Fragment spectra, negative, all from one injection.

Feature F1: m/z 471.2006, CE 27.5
- s [>30%]: 59.014 [C2H3O2-], 435.224 [C20H35O10-]
- m [10-30%]: 71.014 [C3H3O2-], 89.025 [C3H5O3-], 101.024 [C4H5O3-], 119.035 [C4H7O4-], 120.996, 121.030 [C7H5O2-], 193.160 [C13H21O-], 249.149 [C15H21O3-]
- w [<10%]: 62.887, 77.937, 85.030, 99.045, 107.005, 113.024 [C5H5O3-], 115.040, 175.148, 237.149, 309.171
Call: Ion C20H36ClO10-, likely [M+Cl]- of C20H36O10; structure open.

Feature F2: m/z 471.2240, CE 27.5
- s [>30%]: 181.087 [C10H13O3-]
- w [<10%]: 122.037, 217.014, 341.067, 435.109, 471.220 [C23H35O10- precursor]
Call: Best ion formula, uncertain: C23H35O10-.

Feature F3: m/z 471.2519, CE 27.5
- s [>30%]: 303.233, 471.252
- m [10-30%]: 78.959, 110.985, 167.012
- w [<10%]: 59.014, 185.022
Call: Formula candidates: C24H40O7P- 0.84. The first would be C24H41O7P as [M-H]-. If C24H40O7P-: peaks explained: 303.233 C20H31O2-, 185.022 C4H10O6P-, 167.012 C4H8O5P-, 110.985 CH4O4P-, 78.959 O3P-, 59.014 C2H3O2-.

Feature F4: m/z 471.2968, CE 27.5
- s [>30%]: 59.014 [C2H3O2-], 337.239 [C20H33O4-]
- w [<10%]: 91.040 [C3H7O3-], 124.154, 125.097 [C8H13O-], 148.967, 200.816, 237.149, 466.851, 471.298 [C25H43O8- precursor]
Call: Best ion formula, uncertain: C25H43O8-.

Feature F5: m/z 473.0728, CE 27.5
- s [>30%]: 78.959, 96.970, 315.052 [C16H11O7-], 333.062 [C16H13O8-]
- m [10-30%]: 96.960, 124.988, 157.014 [C6H5O5-], 165.019 [C8H5O4-], 173.045 [C7H9O5-], 177.019 [C9H5O4-], 229.051 [C13H9O4-], 343.045 [C17H11O8-], 473.072 [C22H17O12- precursor]
- w [<10%]: 93.034, 109.030 [C6H5O2-], 121.029, 125.024 [C6H5O3-], 137.024 [C7H5O3-], 149.024 [C8H5O3-], 151.003, 151.040, 163.004, 205.014, 205.051 [C11H9O4-], 231.031, 247.061 [C13H11O5-], 271.061, 429.084 [C21H17O10-]
Call: Best ion formula, uncertain: C22H17O12-.

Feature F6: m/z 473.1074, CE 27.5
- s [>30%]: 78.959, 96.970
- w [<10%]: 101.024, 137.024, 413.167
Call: Formula candidates: C16H26O14P- 0.45.

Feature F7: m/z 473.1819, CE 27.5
- s [>30%]: 329.176 [C20H25O4-]
- w [<10%]: 231.103, 328.169
Call: Best ion formula, uncertain: C25H29O9-.

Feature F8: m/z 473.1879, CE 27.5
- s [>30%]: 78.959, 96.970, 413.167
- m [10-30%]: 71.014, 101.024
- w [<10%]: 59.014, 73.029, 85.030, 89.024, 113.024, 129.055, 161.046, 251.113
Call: Mass differences fit C2H4O2 to 413.167. By mass alone: 161.046 C6H9O5-, 113.024 C5H5O3-, 101.024 C4H5O3-, 89.024 C3H5O3-, 71.014 C3H3O2-, 59.014 C2H3O2-.

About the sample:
Source given for the study: Taxus wallichiana var. chinensis
Mass spectrometer: Q Exactive
Dataset: Reference metabolome of Taxus wallichiana var. chinensis, several tissues, redundant spectra removed
